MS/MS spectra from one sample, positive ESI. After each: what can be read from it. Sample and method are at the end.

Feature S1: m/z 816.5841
strong (>30%): 184.0734
medium (5-30%): 86.0964 [C5H12N+] 146.9818 [C2H5NaO4P+] 185.0769
weak (<5%): 57.0703 60.0812 69.0701 [C5H9+] 83.0856 97.1011 124.9999 186.0776
Call: Best ion formula, uncertain: C46H84NNaO7P+. Likely class: Glycerophospholipids. Confidence 0.57. Retention time: 5.7 min.

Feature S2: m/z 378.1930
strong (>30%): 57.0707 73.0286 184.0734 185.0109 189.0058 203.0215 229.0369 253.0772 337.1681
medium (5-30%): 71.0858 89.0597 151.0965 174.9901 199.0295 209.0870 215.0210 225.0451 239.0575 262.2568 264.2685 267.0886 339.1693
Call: By mass alone: 89.0597 C4H9O2+, 73.0286 C3H5O2+, 71.0858 C5H11+, 57.0707 C4H9+. No confident formula. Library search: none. Retention time: 5.4 min.

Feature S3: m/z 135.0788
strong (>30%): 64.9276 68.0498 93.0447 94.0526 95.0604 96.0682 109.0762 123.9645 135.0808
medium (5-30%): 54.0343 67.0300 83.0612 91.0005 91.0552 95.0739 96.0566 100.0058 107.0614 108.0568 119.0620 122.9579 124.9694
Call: By mass alone: 95.0604 C5H7N2+, 93.0447 C5H5N2+, 91.0552 C7H7+, 83.0612 C4H7N2+, 68.0498 C4H6N+, 67.0300 C3H3N2+. No confident formula. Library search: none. Retention time: 5.8 min.

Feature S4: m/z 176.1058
strong (>30%): 58.0655 [C3H8N+ loss of C8H6O] 82.0526 95.0603 119.0492 [C8H7O+ loss of C3H7N] 134.0715 135.0808 [C9H11O+ loss of C2H3N] 176.1059 [C11H14NO+ precursor]
medium (5-30%): 83.0613 88.0216 91.0551 [C7H7+ loss of C4H7NO] 93.0457 94.0525 108.0686 120.0571 [C8H8O+•] 122.0729 [C8H10O+•] 130.9681 135.0684 [C8H9NO+•] 136.0757 [C8H10NO+ loss of C3H4] 136.0884 [C9H12O+•] 137.0839 153.9392 161.0822
Call: Best ion formula, uncertain: C11H14NO+. This spectrum alone may not be enough to confirm it. Confidence 0.60. Retention time: 5.7 min.

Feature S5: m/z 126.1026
strong (>30%): 59.0608 [C2H7N2+ loss of C4H5N] 68.0497 [C4H6N+ loss of C2H6N2] 70.0654 [C4H8N+ loss of C2H4N2] 85.0761 [C4H9N2+ loss of C2H3N] 109.0761 [C6H9N2+ loss of NH3] 111.0917 126.1027 [C6H12N3+ precursor]
medium (5-30%): 56.0499 [C3H6N+ loss of C3H6N2] 57.9352 58.0655 [C3H8N+ loss of C3H4N2] 81.0448 [C4H5N2+ loss of C2H7N] 82.0652 [C5H8N+ loss of CH4N2] 83.0604 [C4H7N2+ loss of C2H5N] 84.0557 [C3H6N3+ loss of C3H6] 84.0808 [C5H10N+ loss of CH2N2] 84.9598 86.0601 86.0847 99.0553 99.0928 [C5H11N2+ loss of HCN] 110.0600 116.9719
Call: Composition C6H12N3+; not identified further. Confidence 1.00. Retention time: 5.6 min.

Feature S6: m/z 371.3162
strong (>30%): 57.0703 [C4H9+] 69.0701 [C5H9+] 71.0857 [C5H11+] 81.0699 [C6H9+] 83.0856 [C6H11+] 95.0855 [C7H11+] 97.1012 [C7H13+] 109.1011 [C8H13+] 111.1168 [C8H15+] 261.2574 [C19H33+ loss of C3H10O4]
medium (5-30%): 55.0546 [C4H7+] 85.1012 [C6H13+] 93.0699 [C7H9+] 107.0856 [C8H11+] 121.1027 123.1169 [C9H15+] 125.1327 [C9H17+] 135.1168 [C10H15+] 137.1327 [C10H17+] 149.1326 [C11H17+] 163.1482 [C12H19+] 279.2672 [C19H35O+ loss of C3H8O3]
Call: A weak lead: MG 19:1, C22H42O4, [M+H]+. Confidence 0.66. Retention time: 5.6 min.

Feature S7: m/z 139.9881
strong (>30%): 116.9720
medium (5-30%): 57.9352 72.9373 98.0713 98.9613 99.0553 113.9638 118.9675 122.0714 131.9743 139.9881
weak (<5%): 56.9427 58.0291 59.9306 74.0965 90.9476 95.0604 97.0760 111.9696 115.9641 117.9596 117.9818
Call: Likely inorganic or metal-containing ion. Confidence 0.80. Retention time: 5.6 min.

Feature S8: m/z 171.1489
strong (>30%): 72.0446 [C3H6NO+ loss of C6H13N] 89.0709 [C3H9N2O+ loss of C6H10] 171.1491 [C9H19N2O+ precursor]
medium (5-30%): 55.0551 [C4H7+ loss of C5H12N2O] 83.0856 [C6H11+ loss of C3H8N2O] 113.1072 [C6H13N2+ loss of C3H6O] 149.9424
weak (<5%): 59.0612 72.0816 [C4H10N+ loss of C5H9NO] 85.0764 90.0749 90.9038 111.0929 121.9585 126.0933 130.9594 131.9317 148.9699 154.1359
Call: Tentatively 3-Cyclohexyl-1,1-dimethylurea, CN(C)C(=O)NC1CCCCC1 (C9H18N2O, [M+H]+). Confidence 0.63. Retention time: 5.4 min.
Ranked candidates for C9H18N2O [M+H]+: 3-Cyclohexyl-1,1-dimethylurea, CN(C)C(=O)NC1CCCCC1 0.63; none of these 0.37

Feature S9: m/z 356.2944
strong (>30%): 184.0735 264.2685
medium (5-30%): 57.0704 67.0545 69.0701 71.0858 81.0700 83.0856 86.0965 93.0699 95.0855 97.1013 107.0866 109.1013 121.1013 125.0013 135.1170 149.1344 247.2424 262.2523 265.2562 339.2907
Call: By mass alone: 135.1170 C10H15+, 121.1013 C9H13+, 109.1013 C8H13+, 107.0866 C8H11+, 97.1013 C7H13+, 95.0855 C7H11+, 93.0699 C7H9+, 86.0965 C5H12N+, 83.0856 C6H11+, 81.0700 C6H9+, 71.0858 C5H11+, 69.0701 C5H9+, 67.0545 C5H7+, 57.0704 C4H9+. No confident formula. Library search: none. Retention time: 5.6 min.

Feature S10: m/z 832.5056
strong (>30%): 91.0542 [C7H7+] 119.0856 [C9H11+] 184.0735
medium (5-30%): 67.0545 [C5H7+] 69.0701 [C5H9+] 79.0544 [C6H7+] 81.0700 [C6H9+] 86.0964 [C5H12N+] 93.0699 [C7H9+] 95.0855 [C7H11+] 105.0699 [C8H9+] 107.0855 [C8H11+] 117.0699 [C9H9+] 121.1012 [C9H13+] 131.0857 [C10H11+] 133.1013 [C10H13+] 145.1013 [C11H13+] 147.1169 [C11H15+] 203.1795 [C15H23+] 361.2735 647.5030 648.5064
Call: Best ion formula, uncertain: C44H76NNaO10P+. Another ion of the same compound would help confirm this. Confidence 0.65. Retention time: 5.6 min.

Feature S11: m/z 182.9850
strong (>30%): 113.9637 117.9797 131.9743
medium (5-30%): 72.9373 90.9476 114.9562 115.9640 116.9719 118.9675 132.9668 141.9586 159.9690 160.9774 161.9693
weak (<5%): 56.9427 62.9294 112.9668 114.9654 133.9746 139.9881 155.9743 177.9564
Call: Likely inorganic or metal-containing ion. Confidence 0.80. Retention time: 5.6 min.

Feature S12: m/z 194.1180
strong (>30%): 135.0442 [C8H7O2+ loss of C3H9N] 194.1178 [C11H16NO2+ precursor]
medium (5-30%): 58.0656 [C3H8N+ loss of C8H8O2] 95.0493 [C6H7O+ loss of C5H9NO] 109.9586 111.0931 113.9639 131.9760 149.9619 167.0706 172.9776
weak (<5%): 83.9305 85.9461 112.0878 125.9648 126.9734 131.9527 136.0495 136.0887 149.0612 151.0994 153.1146
Call: Ion C11H16NO2+, likely [M+H]+ of C11H15NO2; structure open. Confidence 0.80. Retention time: 5.5 min.

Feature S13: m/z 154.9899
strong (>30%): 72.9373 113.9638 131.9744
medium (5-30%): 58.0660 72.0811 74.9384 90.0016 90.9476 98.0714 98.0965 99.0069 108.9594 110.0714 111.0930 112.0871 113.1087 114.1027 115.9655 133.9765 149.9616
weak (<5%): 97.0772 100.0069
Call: Reads as iron adduct ion (FeC4H7N2O+). Confidence 0.95. Retention time: 5.4 min.

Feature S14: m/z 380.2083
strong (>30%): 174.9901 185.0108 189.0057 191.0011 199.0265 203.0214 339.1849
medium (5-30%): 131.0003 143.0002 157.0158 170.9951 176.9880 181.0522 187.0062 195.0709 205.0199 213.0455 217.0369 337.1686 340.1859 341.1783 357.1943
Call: Likely metal adduct ion. A better scan would help confirm this. Confidence 0.84. Retention time: 5.7 min.

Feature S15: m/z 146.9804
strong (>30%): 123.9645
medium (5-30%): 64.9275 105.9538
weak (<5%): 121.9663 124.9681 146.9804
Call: Reads as magnesium adduct ion (MgC2H4N2O2Cl+). Confidence 0.69. Retention time: 5.5 min.

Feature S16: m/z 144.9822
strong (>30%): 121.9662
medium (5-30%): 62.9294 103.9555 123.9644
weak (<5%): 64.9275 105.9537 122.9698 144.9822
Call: Likely inorganic or metal-containing ion. Confidence 0.80. Retention time: 5.6 min.

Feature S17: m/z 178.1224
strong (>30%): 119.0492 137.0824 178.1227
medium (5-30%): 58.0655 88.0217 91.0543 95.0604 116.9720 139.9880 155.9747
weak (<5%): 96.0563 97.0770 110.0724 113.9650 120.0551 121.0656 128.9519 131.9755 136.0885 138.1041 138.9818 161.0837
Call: Ion C11H16NO+, likely [M]+ of C11H16NO; structure open. Retention time: 5.5 min.

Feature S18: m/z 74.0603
strong (>30%): 56.0499 [C3H6N+ loss of H2O] 74.0602 [C3H8NO+ precursor]
weak (<5%): 57.0339 [C3H5O+ loss of NH3] 57.0452 57.0537 58.0291 [C2H4NO+ loss of CH4] 59.0374
Call: Ion C3H8NO+, likely [M+H]+ of C3H7NO; structure open. Confidence 0.96. Retention time: 5.7 min.
Ranked candidates for C3H7NO [M+H]+: Aminoacetone, CC(=O)CN 0.42; Acetone oxime, CC(C)=NO 0.06; N-Methylacetamide, CNC(C)=O 0.03; 3-Aminopropanal, NCCC=O 0.03; none of these 0.46

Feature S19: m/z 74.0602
strong (>30%): 56.0499 [C3H6N+ loss of H2O] 74.0602 [C3H8NO+ precursor]
medium (5-30%): 57.0339 [C3H5O+ loss of NH3]
weak (<5%): 57.0451 57.0536 58.0292 [C2H4NO+ loss of CH4] 59.0373
Call: Ion C3H8NO+, likely [M+H]+ of C3H7NO; structure open. Confidence 0.96. Retention time: 5.5 min.
Ranked candidates for C3H7NO [M+H]+: Aminoacetone, CC(=O)CN 0.42; Acetone oxime, CC(C)=NO 0.06; N-Methylacetamide, CNC(C)=O 0.03; 3-Aminopropanal, NCCC=O 0.03; none of these 0.46

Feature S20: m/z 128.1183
strong (>30%): 70.0653 [C4H8N+ loss of C2H6N2] 85.0760 [C4H9N2+ loss of C2H5N] 86.0063 111.0917 [C6H11N2+ loss of NH3]
medium (5-30%): 59.0608 [C2H7N2+ loss of C4H7N] 72.0810 [C4H10N+ loss of C2H4N2] 82.0652 [C5H8N+ loss of CH6N2] 83.0612 [C4H7N2+ loss of C2H7N] 84.0444 84.0808 [C5H10N+ loss of CH4N2] 85.0068 85.0395 86.0602 87.0918 [C4H11N2+ loss of C2H3N] 95.0116 111.9683 112.0950 112.9667 128.1198
weak (<5%): 55.0547 [C4H7+ loss of C2H7N3] 58.0656 [C3H8N+ loss of C3H6N2] 100.0756
Call: Ion C6H14N3+, likely [M+H]+ of C6H13N3; structure open. Confidence 0.80. Retention time: 5.4 min.

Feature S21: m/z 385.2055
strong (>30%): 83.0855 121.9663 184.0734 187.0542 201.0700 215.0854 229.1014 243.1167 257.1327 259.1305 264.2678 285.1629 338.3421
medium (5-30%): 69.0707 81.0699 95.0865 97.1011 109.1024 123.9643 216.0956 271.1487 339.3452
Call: By mass alone: 97.1011 C7H13+, 95.0865 C7H11+, 83.0855 C6H11+, 81.0699 C6H9+, 69.0707 C5H9+. No confident formula. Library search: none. Retention time: 5.8 min.

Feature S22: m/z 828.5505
strong (>30%): 86.0964 [C5H12N+] 146.9818 [C2H5NaO4P+]
medium (5-30%): 57.0703 [C4H9+] 67.0545 [C5H7+] 71.0858 [C5H11+] 79.0544 [C6H7+] 81.0700 [C6H9+] 91.0542 [C7H7+] 95.0855 [C7H11+] 184.0734 645.4848 646.4882 769.4757 [C43H71NaO8P+ loss of C3H9N]
weak (<5%): 71.0732 83.0856 85.1013 87.0997 93.0698 [C7H9+] 105.0699 109.1012 131.0856 [C10H11+] 770.4807
Call: Ion C46H80NNaO8P+, likely [M+Na]+ of C46H80NO8P; structure open. Likely class: Glycerophospholipids. Confidence 0.84. Retention time: 5.6 min.

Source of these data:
Species: Mus musculus
Acquired on: Q-Exactive
Preparation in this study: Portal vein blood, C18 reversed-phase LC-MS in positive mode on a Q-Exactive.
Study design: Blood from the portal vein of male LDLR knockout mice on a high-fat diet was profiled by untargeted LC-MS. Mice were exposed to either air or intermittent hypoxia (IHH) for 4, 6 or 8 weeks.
Treatment: air (control)
Method: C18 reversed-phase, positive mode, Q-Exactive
Medium: high-fat diet
Time: 4 weeks
Material: portal vein blood
Latitude and longitude as deposited: 32.84 N, 117.26 W
Genotype: LDLR knockout
Title: Mouse Blood Metabolites
